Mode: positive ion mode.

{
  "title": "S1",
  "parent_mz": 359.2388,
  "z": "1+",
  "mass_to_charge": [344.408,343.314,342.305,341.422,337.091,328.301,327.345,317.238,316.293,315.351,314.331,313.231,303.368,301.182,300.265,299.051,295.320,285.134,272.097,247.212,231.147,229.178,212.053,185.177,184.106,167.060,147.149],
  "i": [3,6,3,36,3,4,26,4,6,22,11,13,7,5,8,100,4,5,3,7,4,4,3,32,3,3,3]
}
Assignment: Reads as siloxane background ion. This scan alone may not settle the call. Estimated probability 0.93. It comes off at 11.8 min.

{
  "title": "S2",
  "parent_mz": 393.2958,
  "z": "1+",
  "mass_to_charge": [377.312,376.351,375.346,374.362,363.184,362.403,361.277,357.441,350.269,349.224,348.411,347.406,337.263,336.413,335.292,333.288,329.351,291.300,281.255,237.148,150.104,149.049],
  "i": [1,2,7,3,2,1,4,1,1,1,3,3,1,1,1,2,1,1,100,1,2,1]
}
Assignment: Best ion formula, uncertain: C22H42NaO4+. Another ion of the same compound would help confirm this. Some main peaks are unassigned, so the spectrum may be mixed. It comes off at 11.8 min.

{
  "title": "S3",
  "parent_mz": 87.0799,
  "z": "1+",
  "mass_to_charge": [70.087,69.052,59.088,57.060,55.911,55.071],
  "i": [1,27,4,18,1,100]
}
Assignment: Best ion formula, uncertain: C5H11O+. This scan alone may not settle the call. Some main peaks are unassigned, so the spectrum may be mixed. It comes off at 11.8 min.

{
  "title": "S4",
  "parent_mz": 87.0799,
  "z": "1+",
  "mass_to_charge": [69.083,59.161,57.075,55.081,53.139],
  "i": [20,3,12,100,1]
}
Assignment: Best ion formula, uncertain: C5H11O+. This scan alone may not settle the call. Some main peaks are unassigned, so the spectrum may be mixed. It comes off at 11.8 min.

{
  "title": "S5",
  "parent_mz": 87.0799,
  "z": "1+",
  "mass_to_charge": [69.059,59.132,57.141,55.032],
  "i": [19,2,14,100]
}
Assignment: Best ion formula, uncertain: C5H11O+. This scan alone may not settle the call. Some main peaks are unassigned, so the spectrum may be mixed. It comes off at 11.9 min.

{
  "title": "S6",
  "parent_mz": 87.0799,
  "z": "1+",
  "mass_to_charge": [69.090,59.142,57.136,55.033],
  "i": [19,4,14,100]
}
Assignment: Best ion formula, uncertain: C5H11O+. This scan alone may not settle the call. Some main peaks are unassigned, so the spectrum may be mixed. It comes off at 11.9 min.

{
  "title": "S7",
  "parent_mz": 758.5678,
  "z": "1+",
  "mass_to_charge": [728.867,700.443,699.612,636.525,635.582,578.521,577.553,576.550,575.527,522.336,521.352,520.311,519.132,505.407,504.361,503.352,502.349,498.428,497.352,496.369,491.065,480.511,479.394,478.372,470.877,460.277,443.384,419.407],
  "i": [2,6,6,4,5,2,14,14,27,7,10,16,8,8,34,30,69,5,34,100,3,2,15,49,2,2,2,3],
  "ann": ["","","","","","","C38H73O3+","","","","","","","","","","C23H53NO8P+","","","","","","","","","","",""]
}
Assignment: Best ion formula, uncertain: C42H81NO8P+. This scan alone may not settle the call. Estimated probability 0.74. It comes off at 11.9 min.

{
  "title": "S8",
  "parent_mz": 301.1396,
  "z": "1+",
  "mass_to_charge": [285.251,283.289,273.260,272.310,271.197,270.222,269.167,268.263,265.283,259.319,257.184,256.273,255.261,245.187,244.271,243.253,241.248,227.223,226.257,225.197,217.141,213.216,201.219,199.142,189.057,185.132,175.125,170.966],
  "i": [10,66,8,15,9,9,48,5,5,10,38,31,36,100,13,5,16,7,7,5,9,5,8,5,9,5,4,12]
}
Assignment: Best ion formula, uncertain: C16H22NaO4+. Another ion of the same compound would help confirm this. Some main peaks are unassigned, so the spectrum may be mixed. It comes off at 11.9 min.

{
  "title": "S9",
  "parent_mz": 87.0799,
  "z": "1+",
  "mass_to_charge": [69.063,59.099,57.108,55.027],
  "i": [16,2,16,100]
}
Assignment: Best ion formula, uncertain: C5H11O+. This scan alone may not settle the call. Some main peaks are unassigned, so the spectrum may be mixed. It comes off at 11.9 min.

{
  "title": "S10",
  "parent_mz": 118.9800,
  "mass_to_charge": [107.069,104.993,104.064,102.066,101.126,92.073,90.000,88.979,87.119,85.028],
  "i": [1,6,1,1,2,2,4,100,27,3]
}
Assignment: Reads as inorganic or metal-containing ion. This scan alone may not settle the call. Estimated probability 0.78. It comes off at 12.0 min.

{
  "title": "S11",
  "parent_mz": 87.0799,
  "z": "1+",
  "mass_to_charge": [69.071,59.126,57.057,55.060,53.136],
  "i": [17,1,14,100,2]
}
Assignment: Ion formula C5H11O+; adduct and structure open. This scan alone may not settle the call. Some main peaks are unassigned, so the spectrum may be mixed. It comes off at 12.0 min.

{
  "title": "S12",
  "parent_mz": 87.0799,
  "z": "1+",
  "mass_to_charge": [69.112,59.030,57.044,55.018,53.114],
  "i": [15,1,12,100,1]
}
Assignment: Best ion formula, uncertain: C5H11O+. This scan alone may not settle the call. Some main peaks are unassigned, so the spectrum may be mixed. It comes off at 12.0 min.

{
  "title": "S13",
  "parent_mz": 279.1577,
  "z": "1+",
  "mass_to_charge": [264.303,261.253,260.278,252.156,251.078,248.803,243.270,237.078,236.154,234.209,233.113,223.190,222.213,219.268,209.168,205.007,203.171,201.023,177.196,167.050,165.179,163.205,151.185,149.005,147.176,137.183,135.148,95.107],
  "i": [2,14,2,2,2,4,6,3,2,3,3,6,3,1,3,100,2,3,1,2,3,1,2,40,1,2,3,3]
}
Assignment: Ion formula C16H23O4+; adduct and structure open. This scan alone may not settle the call. Some main peaks are unassigned, so the spectrum may be mixed. It comes off at 12.0 min.

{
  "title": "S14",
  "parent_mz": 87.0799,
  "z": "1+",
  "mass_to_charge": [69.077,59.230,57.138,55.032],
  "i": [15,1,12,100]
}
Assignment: Ion formula C5H11O+; adduct and structure open. This scan alone may not settle the call. Some main peaks are unassigned, so the spectrum may be mixed. It comes off at 12.0 min.

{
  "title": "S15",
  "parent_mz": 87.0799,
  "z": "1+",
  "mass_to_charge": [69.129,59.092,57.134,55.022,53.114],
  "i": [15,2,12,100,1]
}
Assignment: Best ion formula, uncertain: C5H11O+. This scan alone may not settle the call. Some main peaks are unassigned, so the spectrum may be mixed. It comes off at 12.0 min.

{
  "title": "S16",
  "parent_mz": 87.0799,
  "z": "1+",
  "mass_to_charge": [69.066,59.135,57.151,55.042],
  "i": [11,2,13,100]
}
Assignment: Ion formula C5H11O+; adduct and structure open. This scan alone may not settle the call. Some main peaks are unassigned, so the spectrum may be mixed. It comes off at 12.1 min.

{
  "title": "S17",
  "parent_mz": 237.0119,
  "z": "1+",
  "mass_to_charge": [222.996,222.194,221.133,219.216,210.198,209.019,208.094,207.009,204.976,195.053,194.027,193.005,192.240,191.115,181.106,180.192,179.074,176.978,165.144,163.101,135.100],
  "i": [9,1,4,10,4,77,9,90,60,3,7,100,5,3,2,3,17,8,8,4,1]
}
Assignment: Reads as inorganic or metal-containing ion. This scan alone may not settle the call. Estimated probability 0.78. It comes off at 12.1 min.

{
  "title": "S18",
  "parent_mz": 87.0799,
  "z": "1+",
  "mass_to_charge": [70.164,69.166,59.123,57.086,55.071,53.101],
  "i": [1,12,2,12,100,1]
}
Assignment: Best ion formula, uncertain: C5H11O+. This scan alone may not settle the call. Some main peaks are unassigned, so the spectrum may be mixed. It comes off at 12.1 min.

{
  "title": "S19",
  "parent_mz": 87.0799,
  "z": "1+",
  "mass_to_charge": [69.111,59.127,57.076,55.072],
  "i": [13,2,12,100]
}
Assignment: Ion formula C5H11O+; adduct and structure open. This scan alone may not settle the call. Some main peaks are unassigned, so the spectrum may be mixed. It comes off at 12.2 min.

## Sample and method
Organism or sample type: Homo sapiens
Mass spectrometer: LTQ Orbitrap Velos (Thermo Scientific)
Sample metadata: material: maternal plasma
Title: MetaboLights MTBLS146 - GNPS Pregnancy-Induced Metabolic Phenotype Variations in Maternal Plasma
Keywords: Homo sapiens
